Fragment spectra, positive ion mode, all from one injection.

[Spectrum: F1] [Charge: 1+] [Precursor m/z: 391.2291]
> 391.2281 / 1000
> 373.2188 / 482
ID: Tentative composition C17H36NaO8+. Estimated probability 0.54. tR 294 s.
Annotated peaks: 391.2281 C17H36NaO8+ precursor; 373.2188 C17H34NaO7+ (loss of H2O)

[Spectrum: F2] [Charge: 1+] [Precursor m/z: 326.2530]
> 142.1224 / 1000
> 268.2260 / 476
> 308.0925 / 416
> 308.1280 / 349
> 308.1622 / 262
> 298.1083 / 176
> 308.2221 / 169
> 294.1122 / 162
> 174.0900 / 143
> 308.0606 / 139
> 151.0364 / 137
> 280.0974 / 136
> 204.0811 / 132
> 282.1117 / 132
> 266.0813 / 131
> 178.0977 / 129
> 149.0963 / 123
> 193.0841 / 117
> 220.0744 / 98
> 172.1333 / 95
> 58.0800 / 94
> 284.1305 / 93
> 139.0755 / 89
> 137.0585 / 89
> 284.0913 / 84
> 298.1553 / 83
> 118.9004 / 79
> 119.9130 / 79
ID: Tentative composition C15H36NO6+. Another ion of the same compound would help confirm this. tR 300 s.

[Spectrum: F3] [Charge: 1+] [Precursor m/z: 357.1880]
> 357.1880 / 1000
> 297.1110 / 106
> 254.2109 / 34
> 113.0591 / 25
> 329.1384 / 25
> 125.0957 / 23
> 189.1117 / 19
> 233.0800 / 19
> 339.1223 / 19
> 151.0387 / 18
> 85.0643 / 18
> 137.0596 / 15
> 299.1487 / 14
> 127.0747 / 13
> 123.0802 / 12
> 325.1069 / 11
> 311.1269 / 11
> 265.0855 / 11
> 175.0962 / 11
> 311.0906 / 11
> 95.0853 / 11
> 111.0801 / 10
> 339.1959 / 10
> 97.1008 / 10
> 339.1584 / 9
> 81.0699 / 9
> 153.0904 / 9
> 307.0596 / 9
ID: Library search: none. No formula scored well. Small ions: 153.0904 C9H13O2+, 137.0596 C8H9O2+, 127.0747 C7H11O2+, 125.0957 C8H13O+, 123.0802 C8H11O+, 113.0591 C6H9O2+, 111.0801 C7H11O+, 97.1008 C7H13+, 95.0853 C7H11+, 85.0643 C5H9O+, 81.0699 C6H9+. tR 357 s.

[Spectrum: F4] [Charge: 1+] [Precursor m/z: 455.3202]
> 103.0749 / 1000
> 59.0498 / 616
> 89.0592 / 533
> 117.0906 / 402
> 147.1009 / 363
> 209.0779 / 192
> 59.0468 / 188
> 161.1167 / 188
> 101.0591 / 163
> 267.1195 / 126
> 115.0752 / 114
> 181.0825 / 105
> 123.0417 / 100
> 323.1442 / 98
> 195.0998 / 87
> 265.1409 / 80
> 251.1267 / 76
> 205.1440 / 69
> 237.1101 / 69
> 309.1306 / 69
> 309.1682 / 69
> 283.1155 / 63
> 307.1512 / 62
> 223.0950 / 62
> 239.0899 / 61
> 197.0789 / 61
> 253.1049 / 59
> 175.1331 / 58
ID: Tentative composition C22H47O9+. Another ion of the same compound would help confirm this. Estimated probability 0.81. tR 359 s.
Annotated peaks: 223.0950 C12H15O4+; 175.1331 C9H19O3+; 161.1167 C8H17O3+; 147.1009 C7H15O3+; 117.0906 C6H13O2+; 115.0752 C6H11O2+; 103.0749 C5H11O2+; 101.0591 C5H9O2+; 89.0592 C4H9O2+; 59.0498 C3H7O+

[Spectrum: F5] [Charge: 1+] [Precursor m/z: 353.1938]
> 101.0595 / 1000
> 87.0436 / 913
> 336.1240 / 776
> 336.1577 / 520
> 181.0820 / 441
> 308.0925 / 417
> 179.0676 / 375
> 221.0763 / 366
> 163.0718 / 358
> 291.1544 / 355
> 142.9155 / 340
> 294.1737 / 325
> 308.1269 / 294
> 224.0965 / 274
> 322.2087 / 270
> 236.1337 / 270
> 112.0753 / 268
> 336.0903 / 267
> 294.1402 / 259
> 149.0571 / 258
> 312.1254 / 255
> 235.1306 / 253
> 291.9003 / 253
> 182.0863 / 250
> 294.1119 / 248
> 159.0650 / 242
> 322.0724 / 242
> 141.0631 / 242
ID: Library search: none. No formula scored well. Small ions: 159.0650 C7H11O4+, 112.0753 C6H10NO+, 101.0595 C5H9O2+, 87.0436 C4H7O2+. tR 373 s.

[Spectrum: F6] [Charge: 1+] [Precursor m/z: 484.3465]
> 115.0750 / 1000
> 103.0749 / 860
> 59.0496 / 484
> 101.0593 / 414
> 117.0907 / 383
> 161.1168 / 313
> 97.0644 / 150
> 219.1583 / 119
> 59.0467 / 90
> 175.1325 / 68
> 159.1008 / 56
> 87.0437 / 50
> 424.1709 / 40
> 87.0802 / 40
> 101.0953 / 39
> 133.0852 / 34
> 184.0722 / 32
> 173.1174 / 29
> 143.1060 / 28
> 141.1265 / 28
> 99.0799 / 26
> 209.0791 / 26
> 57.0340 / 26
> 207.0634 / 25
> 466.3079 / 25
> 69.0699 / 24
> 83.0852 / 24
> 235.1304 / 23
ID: Ion C23H50NO9+, likely [M+NH4]+ of C23H46O9; structure open. Estimated probability 0.73. tR 404 s.
Annotated peaks: 219.1583 C11H23O4+; 175.1325 C9H19O3+; 161.1168 C8H17O3+; 159.1008 C8H15O3+; 117.0907 C6H13O2+; 115.0750 C6H11O2+; 103.0749 C5H11O2+; 101.0593 C5H9O2+; 97.0644 C6H9O+; 87.0802 C5H11O+; 87.0437 C4H7O2+; 59.0496 C3H7O+

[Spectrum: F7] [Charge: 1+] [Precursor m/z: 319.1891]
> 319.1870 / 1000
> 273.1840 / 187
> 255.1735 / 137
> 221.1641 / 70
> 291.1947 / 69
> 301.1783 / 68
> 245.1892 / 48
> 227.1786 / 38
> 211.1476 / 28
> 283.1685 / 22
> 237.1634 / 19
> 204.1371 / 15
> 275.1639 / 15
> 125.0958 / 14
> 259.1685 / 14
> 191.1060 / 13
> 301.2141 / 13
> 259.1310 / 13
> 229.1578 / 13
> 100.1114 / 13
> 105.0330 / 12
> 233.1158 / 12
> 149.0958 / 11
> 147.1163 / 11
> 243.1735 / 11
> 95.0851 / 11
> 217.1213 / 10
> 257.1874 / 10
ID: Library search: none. No formula scored well. Mass differences fit H2O to 301.1783, CO to 291.1947, CH2O2 to 273.1840, CH2O2 + H2O to 255.1735. Small ions: 149.0958 C10H13O+, 147.1163 C11H15+, 125.0958 C8H13O+, 100.1114 C6H14N+, 95.0851 C7H11+. tR 447 s.

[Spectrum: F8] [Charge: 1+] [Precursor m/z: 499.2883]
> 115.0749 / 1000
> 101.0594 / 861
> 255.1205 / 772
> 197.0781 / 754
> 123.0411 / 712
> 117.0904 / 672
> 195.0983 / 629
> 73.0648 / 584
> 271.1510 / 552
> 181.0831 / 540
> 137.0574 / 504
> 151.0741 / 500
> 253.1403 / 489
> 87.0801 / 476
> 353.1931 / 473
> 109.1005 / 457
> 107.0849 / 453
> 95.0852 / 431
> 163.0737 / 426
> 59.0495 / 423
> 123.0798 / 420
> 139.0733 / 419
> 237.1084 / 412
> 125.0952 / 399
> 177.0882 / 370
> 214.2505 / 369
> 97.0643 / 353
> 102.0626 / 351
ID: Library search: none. No formula scored well. Small ions: 125.0952 C8H13O+, 123.0798 C8H11O+, 117.0904 C6H13O2+, 115.0749 C6H11O2+, 109.1005 C8H13+, 107.0849 C8H11+, 101.0594 C5H9O2+, 97.0643 C6H9O+, 95.0852 C7H11+, 87.0801 C5H11O+, 73.0648 C4H9O+. tR 483 s.

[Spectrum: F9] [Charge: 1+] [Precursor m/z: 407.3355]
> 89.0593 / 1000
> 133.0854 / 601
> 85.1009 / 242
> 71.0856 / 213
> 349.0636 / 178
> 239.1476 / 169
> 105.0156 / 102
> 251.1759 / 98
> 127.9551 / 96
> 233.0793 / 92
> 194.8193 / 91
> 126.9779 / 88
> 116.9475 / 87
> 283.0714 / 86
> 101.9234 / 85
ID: Tentative composition C22H47O6+. Another ion of the same compound would help confirm this. Estimated probability 0.77. tR 632 s.
Annotated peaks: 239.1476 C10H23O6+; 85.1009 C6H13+; 71.0856 C5H11+

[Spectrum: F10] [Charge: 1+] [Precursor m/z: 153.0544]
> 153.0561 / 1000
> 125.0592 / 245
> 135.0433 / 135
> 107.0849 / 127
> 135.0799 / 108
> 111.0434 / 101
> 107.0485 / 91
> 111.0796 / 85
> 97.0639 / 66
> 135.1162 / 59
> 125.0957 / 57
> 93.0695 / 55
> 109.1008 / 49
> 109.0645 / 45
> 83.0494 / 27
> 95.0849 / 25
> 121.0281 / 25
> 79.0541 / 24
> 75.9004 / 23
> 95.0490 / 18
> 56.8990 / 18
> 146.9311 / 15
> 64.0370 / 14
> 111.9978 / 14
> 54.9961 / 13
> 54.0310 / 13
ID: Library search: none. No formula scored well. Mass differences fit H2O to 135.0433, CO to 125.0592, C2H2O to 111.0434, CH2O2 to 107.0485. Small ions: 125.0592 C7H9O2+, 111.0434 C6H7O2+, 109.0645 C7H9O+, 107.0485 C7H7O+, 95.0490 C6H7O+, 93.0695 C7H9+, 79.0541 C6H7+. tR 941 s.

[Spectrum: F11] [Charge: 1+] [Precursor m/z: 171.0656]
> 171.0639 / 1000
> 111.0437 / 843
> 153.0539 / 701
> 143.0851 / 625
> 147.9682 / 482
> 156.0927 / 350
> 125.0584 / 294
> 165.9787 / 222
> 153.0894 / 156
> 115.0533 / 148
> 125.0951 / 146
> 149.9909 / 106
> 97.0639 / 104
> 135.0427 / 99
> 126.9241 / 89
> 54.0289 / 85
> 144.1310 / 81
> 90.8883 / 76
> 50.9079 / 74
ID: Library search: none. No formula scored well. Mass differences fit H2O to 153.0539, C2H4O2 to 111.0437. Small ions: 153.0539 C8H9O3+, 111.0437 C6H7O2+. tR 952 s.

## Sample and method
Source given for the study: environmental samples
Acquired on: LTQ Orbitrap Elite
Material: aerosol
Setting: coastal air
Site: Imperial Beach
Latitude and longitude as deposited: 32.58 N, 117.13 W
Method: LC-MS/MS positive mode, LTQ Orbitrap Elite
Title: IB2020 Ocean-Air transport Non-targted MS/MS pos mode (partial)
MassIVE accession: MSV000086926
